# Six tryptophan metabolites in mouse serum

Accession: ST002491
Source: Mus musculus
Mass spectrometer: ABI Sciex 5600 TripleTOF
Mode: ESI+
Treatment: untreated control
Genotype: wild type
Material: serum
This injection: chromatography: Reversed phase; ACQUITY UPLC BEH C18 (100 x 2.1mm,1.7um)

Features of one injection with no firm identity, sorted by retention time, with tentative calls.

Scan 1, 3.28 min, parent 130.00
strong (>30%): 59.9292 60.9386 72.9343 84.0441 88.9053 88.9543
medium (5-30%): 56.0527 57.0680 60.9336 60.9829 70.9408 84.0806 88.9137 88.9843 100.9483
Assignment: Reads as inorganic or metal-containing ion. This scan alone may not settle the call. Confidence 0.78.

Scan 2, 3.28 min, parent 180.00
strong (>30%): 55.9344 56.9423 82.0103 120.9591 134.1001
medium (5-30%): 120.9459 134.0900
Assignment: Reads as inorganic or metal-containing ion. This scan alone may not settle the call. Confidence 0.78.

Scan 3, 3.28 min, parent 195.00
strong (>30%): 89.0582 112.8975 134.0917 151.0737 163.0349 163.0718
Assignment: Reads as inorganic or metal-containing ion. This scan alone may not settle the call. Confidence 0.78.

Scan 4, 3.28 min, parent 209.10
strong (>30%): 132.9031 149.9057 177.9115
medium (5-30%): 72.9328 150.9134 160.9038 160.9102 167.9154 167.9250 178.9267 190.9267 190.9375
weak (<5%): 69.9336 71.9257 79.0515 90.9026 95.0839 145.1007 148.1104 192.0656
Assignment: Reads as inorganic or metal-containing ion. Confidence 0.80.

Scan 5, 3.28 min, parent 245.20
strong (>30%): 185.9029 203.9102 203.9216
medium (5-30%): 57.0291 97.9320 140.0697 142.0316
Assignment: Reads as inorganic or metal-containing ion. This scan alone may not settle the call. Confidence 0.78.

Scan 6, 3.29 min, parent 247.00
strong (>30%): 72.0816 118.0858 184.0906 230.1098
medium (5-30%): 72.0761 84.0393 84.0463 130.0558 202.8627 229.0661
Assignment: Reads as inorganic or metal-containing ion. This scan alone may not settle the call. Confidence 0.78.

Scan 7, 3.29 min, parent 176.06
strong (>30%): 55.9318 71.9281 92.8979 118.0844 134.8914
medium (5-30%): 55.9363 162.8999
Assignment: Reads as inorganic or metal-containing ion. This scan alone may not settle the call. Confidence 0.78.

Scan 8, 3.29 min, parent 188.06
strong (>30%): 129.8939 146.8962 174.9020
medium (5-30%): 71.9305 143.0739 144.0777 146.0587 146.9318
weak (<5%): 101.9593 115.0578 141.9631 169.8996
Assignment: Reads as inorganic or metal-containing ion. Confidence 0.80.

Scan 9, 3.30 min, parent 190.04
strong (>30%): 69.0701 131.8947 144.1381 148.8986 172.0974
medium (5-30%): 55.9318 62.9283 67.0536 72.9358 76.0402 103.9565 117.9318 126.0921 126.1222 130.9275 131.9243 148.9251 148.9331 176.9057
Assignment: Reads as inorganic or metal-containing ion. This scan alone may not settle the call. Confidence 0.78.

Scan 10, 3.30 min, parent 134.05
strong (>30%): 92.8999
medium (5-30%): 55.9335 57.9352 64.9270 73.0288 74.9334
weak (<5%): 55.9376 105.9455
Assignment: Reads as inorganic or metal-containing ion. Confidence 0.80.

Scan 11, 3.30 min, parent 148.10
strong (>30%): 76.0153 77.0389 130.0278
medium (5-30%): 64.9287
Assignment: Reads as inorganic or metal-containing ion. This scan alone may not settle the call. Confidence 0.78.

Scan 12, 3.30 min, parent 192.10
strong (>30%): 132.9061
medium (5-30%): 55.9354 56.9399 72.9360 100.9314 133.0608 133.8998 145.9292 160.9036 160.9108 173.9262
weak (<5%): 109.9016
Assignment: Reads as inorganic or metal-containing ion. Confidence 0.80. The spectrum may be mixed.

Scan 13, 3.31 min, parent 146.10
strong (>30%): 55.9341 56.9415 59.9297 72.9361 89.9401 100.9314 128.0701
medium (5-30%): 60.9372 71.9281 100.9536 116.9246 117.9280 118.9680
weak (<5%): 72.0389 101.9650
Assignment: Reads as inorganic or metal-containing ion. Confidence 0.80.

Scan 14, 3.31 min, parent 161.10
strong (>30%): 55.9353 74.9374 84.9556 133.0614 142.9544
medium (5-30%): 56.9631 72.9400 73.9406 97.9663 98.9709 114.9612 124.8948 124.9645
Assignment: Reads as inorganic or metal-containing ion. This scan alone may not settle the call. Confidence 0.78.

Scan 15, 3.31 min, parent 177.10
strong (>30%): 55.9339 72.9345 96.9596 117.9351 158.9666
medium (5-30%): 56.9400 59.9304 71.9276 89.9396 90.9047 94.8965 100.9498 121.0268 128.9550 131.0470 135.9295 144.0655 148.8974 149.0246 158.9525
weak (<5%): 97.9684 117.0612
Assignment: Reads as inorganic or metal-containing ion. Confidence 0.80.

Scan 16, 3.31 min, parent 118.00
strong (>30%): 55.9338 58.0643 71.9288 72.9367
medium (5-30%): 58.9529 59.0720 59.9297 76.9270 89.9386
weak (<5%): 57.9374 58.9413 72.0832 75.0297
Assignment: Reads as inorganic or metal-containing ion. Confidence 0.80.

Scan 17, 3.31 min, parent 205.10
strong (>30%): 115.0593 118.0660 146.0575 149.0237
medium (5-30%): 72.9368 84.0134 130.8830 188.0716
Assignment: Reads as inorganic or metal-containing ion. This scan alone may not settle the call. Confidence 0.78.

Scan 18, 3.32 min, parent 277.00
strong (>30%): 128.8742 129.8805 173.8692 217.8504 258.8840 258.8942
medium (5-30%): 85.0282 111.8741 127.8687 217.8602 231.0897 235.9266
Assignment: Reads as inorganic or metal-containing ion. Confidence 0.80.

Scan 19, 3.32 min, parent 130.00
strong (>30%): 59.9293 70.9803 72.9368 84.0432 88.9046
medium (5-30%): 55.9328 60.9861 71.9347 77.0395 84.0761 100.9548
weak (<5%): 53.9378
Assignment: Reads as inorganic or metal-containing ion. Confidence 0.80.

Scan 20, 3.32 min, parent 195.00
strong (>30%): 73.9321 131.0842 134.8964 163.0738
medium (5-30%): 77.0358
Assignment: Reads as inorganic or metal-containing ion. This scan alone may not settle the call. Confidence 0.78.

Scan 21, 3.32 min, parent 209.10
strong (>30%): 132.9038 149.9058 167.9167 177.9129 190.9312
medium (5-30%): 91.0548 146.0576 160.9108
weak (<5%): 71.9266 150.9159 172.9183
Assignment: Reads as inorganic or metal-containing ion. Confidence 0.80.

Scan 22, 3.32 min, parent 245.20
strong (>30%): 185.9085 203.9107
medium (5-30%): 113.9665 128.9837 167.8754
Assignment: Reads as inorganic or metal-containing ion. This scan alone may not settle the call. Confidence 0.78.
